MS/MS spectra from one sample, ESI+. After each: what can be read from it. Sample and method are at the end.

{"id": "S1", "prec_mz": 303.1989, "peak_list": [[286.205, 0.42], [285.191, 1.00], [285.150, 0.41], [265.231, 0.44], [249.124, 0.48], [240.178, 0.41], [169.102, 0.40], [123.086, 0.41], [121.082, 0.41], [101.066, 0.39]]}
Mass differences fit H2O to 285.191. RT 314 s.

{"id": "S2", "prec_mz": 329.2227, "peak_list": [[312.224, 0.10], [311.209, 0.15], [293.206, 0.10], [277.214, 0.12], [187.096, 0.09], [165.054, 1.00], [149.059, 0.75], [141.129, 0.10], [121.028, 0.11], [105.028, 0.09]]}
Formula candidates: C18H34O3P+ 0.22. RT 335 s.

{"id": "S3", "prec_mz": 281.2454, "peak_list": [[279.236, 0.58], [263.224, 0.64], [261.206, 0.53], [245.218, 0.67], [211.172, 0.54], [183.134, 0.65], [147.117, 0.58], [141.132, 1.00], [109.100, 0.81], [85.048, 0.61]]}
Tentative composition C18H33O2+. A better scan would help confirm this. Much of the strong signal is not assigned to this ion. RT 330 s.

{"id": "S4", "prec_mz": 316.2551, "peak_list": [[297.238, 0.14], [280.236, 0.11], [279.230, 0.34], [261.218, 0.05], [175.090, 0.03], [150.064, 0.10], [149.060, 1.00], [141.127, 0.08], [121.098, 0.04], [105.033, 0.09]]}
Formula candidates: C16H34N3O3+ 0.54. The first would be C16H33N3O3 as [M+H]+. If C16H34N3O3+: main product ions: 261.218 C13H29N2O3+, 149.060 C9H9O2+, 141.127 C9H17O+, 105.033 C7H5O+. RT 340 s.

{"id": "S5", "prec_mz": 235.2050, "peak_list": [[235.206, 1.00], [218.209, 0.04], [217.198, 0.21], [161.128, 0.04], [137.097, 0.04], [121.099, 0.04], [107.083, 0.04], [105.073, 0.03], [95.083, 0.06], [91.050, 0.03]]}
Tentative composition C16H27O+. RT 334 s.

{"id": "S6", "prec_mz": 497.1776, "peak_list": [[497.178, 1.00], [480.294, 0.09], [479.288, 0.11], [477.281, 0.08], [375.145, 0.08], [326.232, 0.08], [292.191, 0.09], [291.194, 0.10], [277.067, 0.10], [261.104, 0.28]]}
Tentative composition C25H30NaO9+. A better scan would help confirm this. RT 309 s.

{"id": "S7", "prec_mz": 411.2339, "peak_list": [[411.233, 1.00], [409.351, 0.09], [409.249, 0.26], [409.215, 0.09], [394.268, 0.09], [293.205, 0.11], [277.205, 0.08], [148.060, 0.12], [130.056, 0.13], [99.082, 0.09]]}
By mass alone: 99.082 C6H11O+. RT 333 s.

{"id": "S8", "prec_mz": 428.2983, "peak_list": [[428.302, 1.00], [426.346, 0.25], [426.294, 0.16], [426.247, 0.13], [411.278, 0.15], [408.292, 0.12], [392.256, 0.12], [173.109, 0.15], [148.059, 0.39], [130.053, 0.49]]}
Tentative composition C23H42NO6+. RT 310 s.

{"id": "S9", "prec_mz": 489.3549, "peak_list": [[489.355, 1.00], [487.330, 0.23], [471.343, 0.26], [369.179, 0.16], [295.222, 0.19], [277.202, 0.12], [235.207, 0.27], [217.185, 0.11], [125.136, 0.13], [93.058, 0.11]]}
Tentative composition C30H49O5+. A better scan would help confirm this. RT 322 s.

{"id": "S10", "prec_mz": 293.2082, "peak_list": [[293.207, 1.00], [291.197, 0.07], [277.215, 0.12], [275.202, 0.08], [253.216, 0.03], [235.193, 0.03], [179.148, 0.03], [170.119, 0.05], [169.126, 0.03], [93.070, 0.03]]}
By mass alone: 93.070 C7H9+. RT 333 s.

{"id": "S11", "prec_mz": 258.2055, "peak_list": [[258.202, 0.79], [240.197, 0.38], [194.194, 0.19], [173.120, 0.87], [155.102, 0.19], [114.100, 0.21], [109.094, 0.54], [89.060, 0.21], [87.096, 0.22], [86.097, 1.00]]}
Mass differences fit H2O to 240.197. By mass alone: 89.060 C4H9O2+, 86.097 C5H12N+. RT 316 s.

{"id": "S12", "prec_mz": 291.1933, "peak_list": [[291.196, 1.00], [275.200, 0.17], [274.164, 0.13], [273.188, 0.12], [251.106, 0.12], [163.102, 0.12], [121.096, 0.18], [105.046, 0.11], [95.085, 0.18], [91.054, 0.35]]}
Tentative composition C18H27O3+. A better scan would help confirm this. RT 310 s.

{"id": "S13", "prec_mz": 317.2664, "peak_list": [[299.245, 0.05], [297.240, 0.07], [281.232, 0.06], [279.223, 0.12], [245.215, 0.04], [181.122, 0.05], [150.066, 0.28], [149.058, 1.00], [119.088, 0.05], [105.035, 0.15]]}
Ion formula C18H37O4+; adduct and structure open. A better scan would help confirm this. RT 337 s.

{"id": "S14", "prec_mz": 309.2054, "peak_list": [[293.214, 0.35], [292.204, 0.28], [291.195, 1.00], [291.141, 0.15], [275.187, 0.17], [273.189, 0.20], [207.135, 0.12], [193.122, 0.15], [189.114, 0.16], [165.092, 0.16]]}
Tentative composition C18H29O4+. RT 317 s.
Assigned peaks: 165.092 = C10H13O2+ | 189.114 = C9H17O4+ | 193.122 = C12H17O2+ | 291.195 = C18H27O3+ (loss of H2O)

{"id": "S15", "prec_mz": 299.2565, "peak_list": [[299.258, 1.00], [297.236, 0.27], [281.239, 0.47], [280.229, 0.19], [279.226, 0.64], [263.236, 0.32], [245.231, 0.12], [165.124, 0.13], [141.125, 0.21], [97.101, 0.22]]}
Tentative composition C18H35O3+. RT 335 s.

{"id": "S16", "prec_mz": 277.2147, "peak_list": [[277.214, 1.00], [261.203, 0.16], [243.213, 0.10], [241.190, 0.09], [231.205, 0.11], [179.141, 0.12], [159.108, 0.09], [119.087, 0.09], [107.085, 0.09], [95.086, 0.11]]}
Tentative composition C18H29O2+. RT 324 s.

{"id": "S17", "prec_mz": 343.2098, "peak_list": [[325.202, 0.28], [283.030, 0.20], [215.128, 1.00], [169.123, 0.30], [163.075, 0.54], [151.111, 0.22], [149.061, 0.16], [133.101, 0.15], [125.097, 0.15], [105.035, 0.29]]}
Mass differences fit H2O to 325.202. Formula candidates: C19H27N4O2+ 0.09. RT 324 s.

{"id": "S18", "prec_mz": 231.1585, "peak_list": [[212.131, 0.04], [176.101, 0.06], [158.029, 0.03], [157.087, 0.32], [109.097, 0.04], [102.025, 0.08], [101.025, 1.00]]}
Likely Dibutyl succinate, CCCCOC(=O)CCC(=O)OCCCC (C12H22O4, [M+H]+). A better scan would help confirm this. RT 341 s.
Assigned peaks: 101.025 = C4H5O3+ | 157.087 = C8H13O3+ (*C(=O)CCC(=O)OCCCC)
Structure candidates for C12H22O4 [M+H]+, most likely first: Dibutyl succinate, CCCCOC(=O)CCC(=O)OCCCC (78%) | something else (22%)

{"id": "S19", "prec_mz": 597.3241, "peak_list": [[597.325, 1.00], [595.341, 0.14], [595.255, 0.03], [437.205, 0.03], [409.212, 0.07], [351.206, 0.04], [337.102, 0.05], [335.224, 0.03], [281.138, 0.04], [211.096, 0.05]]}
Tentative composition C29H50NaO11+. This ion alone may not settle the call. RT 309 s.

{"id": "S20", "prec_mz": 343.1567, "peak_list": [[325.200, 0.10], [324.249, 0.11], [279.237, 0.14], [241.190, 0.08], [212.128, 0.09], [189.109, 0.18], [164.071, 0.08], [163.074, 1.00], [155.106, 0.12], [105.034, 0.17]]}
[M+H]+ of C20H22O5; best candidate, uncertain: Di(propylene glycol) dibenzoate, CC(COCC(C)OC(=O)c1ccccc1)OC(=O)c1ccccc1. A better scan would help confirm this. RT 314 s.
Assigned peaks: 105.034 = C7H5O+ | 155.106 = C9H15O2+ | 163.074 = C10H11O2+
Structure candidates for C20H22O5 [M+H]+, most likely first: Di(propylene glycol) dibenzoate, CC(COCC(C)OC(=O)c1ccccc1)OC(=O)c1ccccc1 (54%) | 2-(2-benzoyloxypropoxy)propyl benzoate, CC(COC(=O)c1ccccc1)OCC(C)OC(=O)c1ccccc1 (6%) | 3-(3-benzoyloxypropoxy)propyl benzoate, O=C(OCCCOCCCOC(=O)c1ccccc1)c1ccccc1 (6%) | something else (34%)

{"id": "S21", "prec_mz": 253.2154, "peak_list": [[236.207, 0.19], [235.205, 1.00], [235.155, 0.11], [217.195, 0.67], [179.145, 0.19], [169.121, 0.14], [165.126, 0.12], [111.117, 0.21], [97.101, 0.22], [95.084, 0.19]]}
Ion formula C16H29O2+; adduct and structure open. A better scan would help confirm this. RT 329 s.
Assigned peaks: 95.084 = C7H11+ | 97.101 = C7H13+ | 111.117 = C8H15+ | 165.126 = C11H17O+ (loss of C5H12O) | 169.121 = C10H17O2+ (loss of C6H12) | 217.195 = C16H25+ (loss of 2 H2O) | 235.205 = C16H27O+ (loss of H2O)

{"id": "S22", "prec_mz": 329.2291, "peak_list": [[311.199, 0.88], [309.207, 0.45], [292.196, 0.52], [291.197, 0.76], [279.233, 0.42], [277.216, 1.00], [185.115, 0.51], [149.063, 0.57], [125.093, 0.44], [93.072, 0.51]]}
Tentative composition C18H33O5+. This ion alone may not settle the call. Much of the strong signal is not assigned to this ion. RT 330 s.

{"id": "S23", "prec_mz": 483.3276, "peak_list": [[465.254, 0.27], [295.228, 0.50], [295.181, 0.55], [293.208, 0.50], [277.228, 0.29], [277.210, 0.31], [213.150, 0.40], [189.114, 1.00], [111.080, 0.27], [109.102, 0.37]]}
By mass alone: 109.102 C8H13+. RT 310 s.

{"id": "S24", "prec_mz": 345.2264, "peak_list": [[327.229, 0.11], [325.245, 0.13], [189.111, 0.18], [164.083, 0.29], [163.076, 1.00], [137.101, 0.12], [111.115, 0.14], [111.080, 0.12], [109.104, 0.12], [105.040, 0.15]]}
Tentative composition C18H33O6+. A better scan would help confirm this. RT 337 s.
Assigned peaks: 111.080 = C7H11O+ | 163.076 = C10H11O2+ | 189.111 = C9H17O4+

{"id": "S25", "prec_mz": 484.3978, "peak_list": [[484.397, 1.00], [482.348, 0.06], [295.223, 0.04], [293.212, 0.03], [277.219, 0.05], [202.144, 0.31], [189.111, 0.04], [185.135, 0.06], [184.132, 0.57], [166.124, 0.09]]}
Ion C28H54NO5+, likely [M+H]+ of C28H53NO5; structure open. RT 317 s.
Assigned peaks: 166.124 = C10H16NO+ | 184.132 = C10H18NO2+ | 189.111 = C9H17O4+ | 202.144 = C10H20NO3+ | 484.397 = C28H54NO5+ (precursor)

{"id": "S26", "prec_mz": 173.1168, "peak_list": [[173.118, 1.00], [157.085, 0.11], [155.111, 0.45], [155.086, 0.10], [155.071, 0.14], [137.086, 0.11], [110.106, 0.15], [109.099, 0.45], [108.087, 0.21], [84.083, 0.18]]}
Ion C9H17O3+, likely [M+H]+ of C9H16O3; structure open. RT 320 s.

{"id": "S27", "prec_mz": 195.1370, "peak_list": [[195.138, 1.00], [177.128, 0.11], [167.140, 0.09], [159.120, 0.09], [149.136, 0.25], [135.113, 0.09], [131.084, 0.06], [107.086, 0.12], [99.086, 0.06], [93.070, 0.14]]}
Ion formula C12H19O2+; adduct and structure open. RT 320 s.

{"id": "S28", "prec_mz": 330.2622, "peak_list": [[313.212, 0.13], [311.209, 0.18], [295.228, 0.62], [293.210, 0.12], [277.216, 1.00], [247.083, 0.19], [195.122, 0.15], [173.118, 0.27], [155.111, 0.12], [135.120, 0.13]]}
Tentative composition C18H36NO4+. RT 318 s.
Assigned peaks: 173.118 = C9H17O3+ | 277.216 = C18H29O2+ (loss of 2 H2O + NH3) | 295.228 = C18H31O3+ (loss of H2O + NH3)

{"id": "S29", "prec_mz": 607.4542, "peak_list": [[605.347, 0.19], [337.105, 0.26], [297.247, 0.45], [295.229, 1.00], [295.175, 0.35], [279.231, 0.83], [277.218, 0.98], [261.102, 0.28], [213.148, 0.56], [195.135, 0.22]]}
Tentative composition C36H63O7+. RT 317 s.
Assigned peaks: 213.148 = C12H21O3+ | 277.218 = C18H29O2+ | 279.231 = C18H31O2+ | 295.175 = C13H27O7+ | 295.229 = C18H31O3+

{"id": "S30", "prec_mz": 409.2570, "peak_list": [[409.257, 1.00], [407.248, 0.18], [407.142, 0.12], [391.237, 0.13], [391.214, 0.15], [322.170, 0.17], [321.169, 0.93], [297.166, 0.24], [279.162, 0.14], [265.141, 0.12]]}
Tentative composition C23H37O6+. This ion alone may not settle the call. RT 339 s.
Assigned peaks: 265.141 = C15H21O4+ | 279.162 = C16H23O4+ | 321.169 = C18H25O5+ (loss of C5H12O) | 409.257 = C23H37O6+ (precursor)

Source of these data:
Organism or sample type: Homo sapiens
Instrument: maXis
This injection: material: skin swab; method: reverse phase C18, positive ESI, maXis II; clinical group: deceased; extract: 80% methanol; treatment: decomposition of donor body outdoors
Study: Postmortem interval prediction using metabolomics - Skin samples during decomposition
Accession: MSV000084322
